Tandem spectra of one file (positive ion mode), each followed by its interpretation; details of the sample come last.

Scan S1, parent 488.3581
(488.3593 8) = C26H50NO7+ precursor
(471.3311 53) = C26H47O7+
(359.2066 56) = C18H31O7+
(277.2164 32)
(233.1901 22) = C16H25O+
(209.1173 15) = C12H17O3+
(177.1123 18)
(165.0910 42) = C10H13O2+
(147.0807 14) = C10H11O+
(133.0858 67)
(130.1590 53)
(123.0808 10) = C8H11O+
(121.0649 51) = C8H9O+
(111.0808 6) = C7H11O+
(109.0652 9) = C7H9O+
(99.0443 7) = C5H7O2+
(97.0652 12) = C6H9O+
(93.0700 6) = C7H9+
(89.0598 100)
(87.0442 7) = C4H7O2+
(74.0965 59)
(57.0701 55) = C4H9+
-> Tentative composition C26H50NO7+. Estimated probability 0.90. RT 5.3 min.

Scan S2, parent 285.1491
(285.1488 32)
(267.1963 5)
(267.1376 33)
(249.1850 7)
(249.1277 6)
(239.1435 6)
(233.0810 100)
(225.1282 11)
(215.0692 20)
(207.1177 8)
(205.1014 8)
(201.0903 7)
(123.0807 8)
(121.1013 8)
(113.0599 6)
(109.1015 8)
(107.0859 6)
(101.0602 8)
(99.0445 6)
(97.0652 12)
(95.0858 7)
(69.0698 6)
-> Composition C18H21O3+; not identified further. RT 5.3 min.

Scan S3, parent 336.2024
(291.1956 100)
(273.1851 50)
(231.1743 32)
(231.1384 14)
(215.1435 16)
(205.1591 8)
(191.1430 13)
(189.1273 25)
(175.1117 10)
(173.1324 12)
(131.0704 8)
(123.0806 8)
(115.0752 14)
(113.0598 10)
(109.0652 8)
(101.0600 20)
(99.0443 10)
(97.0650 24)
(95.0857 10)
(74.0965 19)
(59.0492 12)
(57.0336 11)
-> Tentative composition C15H30NO7+. This scan alone may not settle the call. Much of the strong signal is not assigned to this ion. RT 5.4 min.

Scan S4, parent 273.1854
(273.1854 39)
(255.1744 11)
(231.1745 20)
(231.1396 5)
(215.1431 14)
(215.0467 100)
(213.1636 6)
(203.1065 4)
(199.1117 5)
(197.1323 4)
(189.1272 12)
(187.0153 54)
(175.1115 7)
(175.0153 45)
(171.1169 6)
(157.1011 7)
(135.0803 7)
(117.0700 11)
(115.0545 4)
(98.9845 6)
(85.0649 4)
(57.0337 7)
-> Composition C18H25O2+; not identified further. Much of the strong signal is not assigned to this ion. RT 5.4 min.

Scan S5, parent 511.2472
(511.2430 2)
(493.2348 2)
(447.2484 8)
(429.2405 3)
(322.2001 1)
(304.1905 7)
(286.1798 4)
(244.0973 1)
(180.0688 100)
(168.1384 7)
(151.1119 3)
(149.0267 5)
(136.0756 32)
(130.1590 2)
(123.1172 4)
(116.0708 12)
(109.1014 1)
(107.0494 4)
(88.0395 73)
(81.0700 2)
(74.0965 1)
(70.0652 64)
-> Fragments with one fitting formula: 116.0708 C5H10NO2+, 88.0395 C3H6NO2+, 70.0652 C4H8N+. Commonly read as 70.0652 (proline immonium), though other structures fit. Candidate ion formulas, none certain: C25H39N2O7S+ (100% of fragment height); C28H35N2O7+ (100% of fragment height). RT 5.4 min.

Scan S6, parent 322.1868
(199.1691 84) = C12H23O2+
(130.1591 61)
(113.0599 52) = C6H9O2+
(111.0807 100) = C7H11O+
(101.0601 18) = C5H9O2+
(99.0444 87) = C5H7O2+
(97.0651 26) = C6H9O+
(95.0858 37) = C7H11+
(95.0494 11) = C6H7O+
(93.0701 21) = C7H9+
(85.0649 25) = C5H9O+
(83.0492 41) = C5H7O+
(75.0441 15) = C3H7O2+
(74.0965 13)
(73.0649 21) = C4H9O+
(71.0491 32) = C4H7O+
(69.0698 13) = C5H9+
(69.0335 55) = C4H5O+
(67.0543 17) = C5H7+
(59.0493 18) = C3H7O+
(57.0337 87) = C3H5O+
(55.0545 44) = C4H7+
-> Tentative composition C14H28NO7+. Estimated probability 0.88. RT 5.4 min.

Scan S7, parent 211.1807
(211.1813 43) = C12H23N2O+ precursor
(193.1584 7)
(193.1225 2)
(167.1541 2)
(151.1118 6) = C10H15O+
(147.1170 2)
(146.9614 6)
(128.9507 7)
(127.1117 2)
(125.0962 74) = C8H13O+
(123.0805 2)
(109.1014 2)
(107.0857 2)
(93.0701 2)
(86.0966 3)
(81.0700 2)
(74.0965 3)
(73.0886 5)
(72.0808 100) = C4H10N+
(71.0492 2)
(69.0335 11) = C4H5O+
(58.0653 47) = C3H8N+
-> Tentative composition C12H23N2O+. Estimated probability 0.74. RT 5.4 min.

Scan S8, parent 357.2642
(339.2535 100) = C20H35O4+
(321.2429 68) = C20H33O3+
(303.2320 25) = C20H31O2+
(267.1952 44) = C16H27O3+
(249.1850 44)
(239.1644 27) = C14H23O3+
(189.1637 63) = C14H21+
(185.1173 28) = C10H17O3+
(167.1066 55) = C10H15O2+
(149.1325 30) = C11H17+
(135.1168 26) = C10H15+
(125.0961 28) = C8H13O+
(123.1170 90) = C9H15+
(121.1013 72) = C9H13+
(111.0807 33) = C7H11O+
(109.1014 39) = C8H13+
(107.0858 45) = C8H11+
(95.0858 58) = C7H11+
(93.0702 33) = C7H9+
(85.0650 31) = C5H9O+
(81.0700 64) = C6H9+
(74.0965 38)
-> Likely formula C20H36O5 ([M+H]+, ion C20H37O5+). Estimated probability 0.82. RT 5.4 min.

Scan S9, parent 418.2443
(169.0863 20) = C9H13O3+
(157.0860 34) = C8H13O3+
(147.0652 16) = C6H11O4+
(139.1119 17) = C9H15O+
(137.0961 21) = C9H13O+
(130.1591 47)
(125.0599 22) = C7H9O2+
(123.0805 37) = C8H11O+
(121.1014 18) = C9H13+
(115.0756 49) = C6H11O2+
(113.0600 30) = C6H9O2+
(111.0807 20) = C7H11O+
(111.0444 20) = C6H7O2+
(109.0651 24) = C7H9O+
(105.0701 41) = C8H9+
(101.0601 33) = C5H9O2+
(99.0809 19) = C6H11O+
(99.0444 79) = C5H7O2+
(97.0651 100) = C6H9O+
(95.0857 25) = C7H11+
(74.0965 99)
(69.0335 20) = C4H5O+
-> Tentative composition C20H36NO8+. Estimated probability 0.80. RT 5.5 min.

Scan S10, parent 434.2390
(204.1232 10) = C9H18NO4+
(187.0972 7) = C9H15O4+
(169.0860 31) = C9H13O3+
(157.0861 29) = C8H13O3+
(141.0910 13) = C8H13O2+
(131.0704 10) = C6H11O3+
(130.1591 35)
(123.0806 17) = C8H11O+
(119.0493 14) = C8H7O+
(115.0756 27) = C6H11O2+
(113.0599 21) = C6H9O2+
(111.0808 12) = C7H11O+
(111.0441 8) = C6H7O2+
(109.0651 19) = C7H9O+
(101.0601 22) = C5H9O2+
(99.0808 8) = C6H11O+
(99.0444 100) = C5H7O2+
(97.0651 54) = C6H9O+
(95.0859 8) = C7H11+
(85.0649 8) = C5H9O+
(74.0965 83)
(57.0338 9) = C3H5O+
-> Tentative composition C20H36NO9+. Estimated probability 0.62. RT 5.5 min.

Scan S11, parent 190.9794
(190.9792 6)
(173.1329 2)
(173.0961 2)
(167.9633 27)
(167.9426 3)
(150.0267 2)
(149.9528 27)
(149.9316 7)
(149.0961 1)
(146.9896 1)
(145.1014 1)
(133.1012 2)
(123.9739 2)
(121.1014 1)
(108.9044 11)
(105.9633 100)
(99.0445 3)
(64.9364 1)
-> Likely inorganic or metal-containing ion. Estimated probability 0.80. RT 5.7 min.

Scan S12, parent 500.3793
(483.3519 5) = C24H51O9+
(291.2167 2)
(233.1750 8) = C12H25O4+
(175.1328 19) = C9H19O3+
(130.1590 7)
(117.0912 43) = C6H13O2+
(116.0529 1)
(115.0755 5) = C6H11O2+
(101.0965 1)
(99.0807 2)
(97.0650 2)
(74.0965 9)
(59.0493 100) = C3H7O+
(57.0337 7) = C3H5O+
-> [M+NH4]+ of C24H50O9, probably PPG (8), CC(O)COC(C)COC(C)COC(C)COC(C)COC(C)COC(C)COC(C)CO. Estimated probability 0.72. RT 5.7 min.
Candidates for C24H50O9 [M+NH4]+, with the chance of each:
  PPG (8), CC(O)COC(C)COC(C)COC(C)COC(C)COC(C)COC(C)COC(C)CO 72%
  CC(O)COC(C)COC(C)COC(C)COCC(C)OCC(C)OCC(C)OCC(C)O 6%
  not listed 22%

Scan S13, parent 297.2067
(297.2068 26) = C17H29O4+ precursor
(279.2323 10)
(261.1852 18) = C17H25O2+
(249.1845 8) = C16H25O2+
(215.1795 8) = C16H23+
(197.1170 9) = C11H17O3+
(161.1321 17) = C12H17+
(149.1325 12) = C11H17+
(147.1170 9) = C11H15+
(135.1168 14) = C10H15+
(125.0960 8) = C8H13O+
(123.1170 18) = C9H15+
(123.0804 13) = C8H11O+
(121.1014 19) = C9H13+
(116.0530 29)
(109.1014 20) = C8H13+
(107.0858 13) = C8H11+
(95.0858 21) = C7H11+
(93.0702 10) = C7H9+
(81.0700 31) = C6H9+
(75.0998 27)
(74.0965 100)
-> Composition C17H29O4+; not identified further. This scan alone may not settle the call. Estimated probability 0.93. RT 5.7 min.

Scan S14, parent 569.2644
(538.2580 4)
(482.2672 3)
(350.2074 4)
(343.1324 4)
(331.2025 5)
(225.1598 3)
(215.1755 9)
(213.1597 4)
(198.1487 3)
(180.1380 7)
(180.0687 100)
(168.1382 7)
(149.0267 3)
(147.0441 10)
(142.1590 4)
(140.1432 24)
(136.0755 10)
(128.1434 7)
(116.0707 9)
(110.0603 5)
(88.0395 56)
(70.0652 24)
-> Fragments with one fitting formula: 140.1432 C9H18N+, 128.1434 C8H18N+, 116.0707 C5H10NO2+, 88.0395 C3H6NO2+, 70.0652 C4H8N+. Commonly read as 70.0652 (proline immonium), though other structures fit. RT 5.8 min.

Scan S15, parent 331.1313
(331.1300 11) = C15H24O6P+ precursor
(273.0887 7) = C12H18O5P+
(223.1331 3)
(215.0468 100) = C9H12O4P+
(205.0262 3)
(197.0358 2)
(187.0154 43) = C7H8O4P+
(175.0154 36) = C6H8O4P+
(123.0804 3)
(121.1008 2)
(117.0700 9) = C9H9+
(115.0546 3)
(113.0599 2)
(99.0808 9) = C6H11O+
(98.9846 8) = H4O4P+
(97.0650 2)
(95.0858 2)
(87.0443 4)
(81.0699 2)
(74.0963 2)
(59.0493 4)
(57.0338 20) = C3H5O+
-> Tentative composition C15H24O6P+. Estimated probability 0.53. RT 5.9 min.

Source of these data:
Source given for the study: Cyanobacteria
Instrument: Q Exactive
Preparation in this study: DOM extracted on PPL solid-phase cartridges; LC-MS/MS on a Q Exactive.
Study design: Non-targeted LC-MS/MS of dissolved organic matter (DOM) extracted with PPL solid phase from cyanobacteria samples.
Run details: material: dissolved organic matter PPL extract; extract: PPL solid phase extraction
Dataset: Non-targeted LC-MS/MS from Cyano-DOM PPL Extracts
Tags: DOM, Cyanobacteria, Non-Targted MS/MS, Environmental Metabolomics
